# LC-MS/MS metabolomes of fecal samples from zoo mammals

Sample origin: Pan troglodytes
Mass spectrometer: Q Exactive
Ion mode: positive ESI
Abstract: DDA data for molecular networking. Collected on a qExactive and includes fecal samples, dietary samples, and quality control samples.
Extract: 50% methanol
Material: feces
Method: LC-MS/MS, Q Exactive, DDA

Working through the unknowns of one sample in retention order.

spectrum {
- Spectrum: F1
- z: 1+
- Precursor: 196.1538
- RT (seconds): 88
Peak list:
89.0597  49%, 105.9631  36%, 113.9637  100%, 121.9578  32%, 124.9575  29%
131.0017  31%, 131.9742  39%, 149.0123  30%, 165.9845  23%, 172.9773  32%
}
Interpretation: Ion formula probably C8H22NO4+. This spectrum alone may not be enough to confirm it. Much of the strong signal is not assigned to this ion.

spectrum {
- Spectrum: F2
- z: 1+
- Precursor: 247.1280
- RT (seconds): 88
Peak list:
84.0445  8% = C4H6NO+ (loss of C6H13NO4), 86.0964  100% = C5H12N+ (loss of C5H7NO5), 118.0862  14% = C5H12NO2+ (loss of C5H7NO3), 156.9837  8%, 172.9787  59%
183.1127  31% = C9H15N2O2+ (loss of CH2O2 + H2O), 205.0382  8%, 229.0215  20%, 229.1184  9% = C10H17N2O4+ (loss of H2O), 247.1298  8% = precursor
}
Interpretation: C10H19N2O5+; most likely C10H18N2O5 as [M+H]+. No structure assigned. Class: Carboxylic acids and derivatives. Estimated probability 0.81.
Ranked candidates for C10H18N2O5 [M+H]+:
  Ile-Asp, CCC(C)C(N)C(=O)NC(CC(=O)O)C(=O)O: 0.14
  Leu-Asp, CC(C)CC(N)C(=O)NC(CC(=O)O)C(=O)O: 0.10
  beta-Aspartylleucine, CC(C)CC(NC(=O)CC(N)C(=O)O)C(=O)O: 0.04
  aspartylleucine, CC(C)CC(NC(=O)C(N)CC(=O)O)C(=O)O: 0.03
  none of these: 0.69

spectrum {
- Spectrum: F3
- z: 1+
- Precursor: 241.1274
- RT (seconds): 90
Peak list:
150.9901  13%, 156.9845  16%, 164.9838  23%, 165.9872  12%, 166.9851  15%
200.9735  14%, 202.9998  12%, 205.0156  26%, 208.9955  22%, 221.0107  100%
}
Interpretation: C9H21O7+; most likely C9H20O7 as [M+H]+. No structure assigned. Much of the strong signal is not assigned to this ion.

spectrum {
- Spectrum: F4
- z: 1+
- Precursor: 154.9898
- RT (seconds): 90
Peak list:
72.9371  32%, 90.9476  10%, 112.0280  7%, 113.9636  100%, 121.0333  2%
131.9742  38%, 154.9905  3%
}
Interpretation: Reads as inorganic or metal-containing ion. Estimated probability 0.80.

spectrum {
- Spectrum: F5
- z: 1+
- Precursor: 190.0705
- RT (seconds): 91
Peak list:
84.0444  16% = C4H6NO+ (loss of C3H6O4), 102.0549  14% = C4H8NO2+ (loss of C3H4O3), 118.0861  6% = C5H12NO2+ (loss of C2O3), 130.0499  100% = C5H8NO3+ (*CC(NC(C)=O)C(=O)O), 131.0015  7%
144.0657  4%, 144.1017  5%, 148.0604  17% = C5H10NO4+ (loss of C2H2O), 149.0122  12%, 162.9891  4%
}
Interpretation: Likely N-acetyl-dl-glutamic acid, CC(=O)NC(CCC(=O)O)C(=O)O (C7H11NO5, [M+H]+). Class: Carboxylic acids and derivatives. Estimated probability 0.89.
Ranked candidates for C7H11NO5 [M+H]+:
  N-acetyl-dl-glutamic acid, CC(=O)NC(CCC(=O)O)C(=O)O: 0.89
  none of these: 0.11

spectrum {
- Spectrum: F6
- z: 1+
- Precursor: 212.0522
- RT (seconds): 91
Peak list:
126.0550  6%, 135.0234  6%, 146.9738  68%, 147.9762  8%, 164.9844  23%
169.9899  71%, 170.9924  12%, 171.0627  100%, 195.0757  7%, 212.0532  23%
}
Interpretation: Ion formula C7H11NNaO5+; adduct and structure open. Another ion of the same compound would help confirm this. Much of the strong signal is not assigned to this ion.

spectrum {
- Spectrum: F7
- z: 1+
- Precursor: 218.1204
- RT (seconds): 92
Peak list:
81.0005  100% = CH5O2S+ (loss of C9H15N), 93.0699  23% = C7H9+ (loss of C3H11NO2S), 128.0705  18% = C6H10NO2+ (loss of C4H10S), 131.0016  22%, 138.1277  56% = C9H16N+ (loss of CH4O2S)
149.0121  64%, 172.0793  29% = C8H14NOS+ (loss of C2H6O), 176.0407  19%, 177.0069  44%, 218.1208  99% = precursor
}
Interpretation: C10H20NO2S+; most likely C10H19NO2S as [M+H]+. No structure assigned. A better scan would help confirm this. Estimated probability 0.86.
Ranked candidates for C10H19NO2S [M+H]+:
  9-methylsulfonylnonanenitrile, CS(=O)(=O)CCCCCCCCC#N: 0.37
  none of these: 0.63

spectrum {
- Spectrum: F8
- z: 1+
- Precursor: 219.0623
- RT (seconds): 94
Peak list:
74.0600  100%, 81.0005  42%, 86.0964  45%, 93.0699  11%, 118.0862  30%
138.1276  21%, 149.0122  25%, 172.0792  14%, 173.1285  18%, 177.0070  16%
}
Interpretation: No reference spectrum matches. No confident formula. Fragments with one fitting formula: 93.0699 C7H9+, 86.0964 C5H12N+, 74.0600 C3H8NO+.

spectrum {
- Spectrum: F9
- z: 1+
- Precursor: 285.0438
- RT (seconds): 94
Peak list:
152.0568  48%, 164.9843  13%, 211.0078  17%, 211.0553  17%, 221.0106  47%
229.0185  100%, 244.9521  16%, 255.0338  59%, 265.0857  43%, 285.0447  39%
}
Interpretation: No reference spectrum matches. No confident formula. Mass differences fit CH2O to 255.0338.

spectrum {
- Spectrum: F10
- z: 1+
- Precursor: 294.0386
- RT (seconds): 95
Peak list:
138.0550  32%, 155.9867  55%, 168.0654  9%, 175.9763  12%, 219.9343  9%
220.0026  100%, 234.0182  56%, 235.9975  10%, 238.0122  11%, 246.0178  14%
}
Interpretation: Likely iron adduct ion: FeC9H18O7+. A better scan would help confirm this. Estimated probability 0.81.

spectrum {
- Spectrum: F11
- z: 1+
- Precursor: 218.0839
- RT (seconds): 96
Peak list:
81.0005  46% = CH5O2S+ (loss of C8H11NO), 93.0699  10% = C7H9+ (loss of C2H7NO3S), 128.0704  12% = C6H10NO2+ (loss of C3H6OS), 131.0016  19%, 138.1278  26% = C9H16N+ (loss of SO3)
149.0121  46%, 167.0228  11%, 172.0792  20% = C8H14NOS+ (loss of CH2O2), 177.0070  33%, 218.0846  100% = precursor
}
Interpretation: C9H16NO3S+; most likely C9H15NO3S as [M+H]+. No structure assigned. Estimated probability 0.74.

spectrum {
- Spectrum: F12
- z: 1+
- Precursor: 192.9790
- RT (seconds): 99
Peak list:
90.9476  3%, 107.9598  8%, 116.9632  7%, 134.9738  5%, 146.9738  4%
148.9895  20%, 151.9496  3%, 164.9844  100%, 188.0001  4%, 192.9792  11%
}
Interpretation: Reads as inorganic or metal-containing ion. Estimated probability 0.80.

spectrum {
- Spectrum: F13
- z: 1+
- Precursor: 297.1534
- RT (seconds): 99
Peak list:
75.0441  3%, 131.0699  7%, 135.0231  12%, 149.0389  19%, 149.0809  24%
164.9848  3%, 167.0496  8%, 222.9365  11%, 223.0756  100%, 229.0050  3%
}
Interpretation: Ion formula probably C12H25O8+. A better scan would help confirm this. Much of the strong signal is not assigned to this ion.

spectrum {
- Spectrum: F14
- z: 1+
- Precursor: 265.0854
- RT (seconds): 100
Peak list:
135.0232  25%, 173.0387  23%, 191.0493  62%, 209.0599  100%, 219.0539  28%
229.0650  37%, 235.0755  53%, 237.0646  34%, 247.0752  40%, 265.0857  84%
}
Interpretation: Likely calcium adduct ion: CaC12H16N3Na+. A better scan would help confirm this. Estimated probability 0.73.

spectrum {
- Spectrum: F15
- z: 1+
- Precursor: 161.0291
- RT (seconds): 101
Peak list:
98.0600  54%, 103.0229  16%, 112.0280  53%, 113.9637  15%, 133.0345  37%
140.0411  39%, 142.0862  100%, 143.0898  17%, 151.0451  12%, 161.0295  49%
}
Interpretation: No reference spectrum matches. No confident formula. Mass differences fit CO to 133.0345.
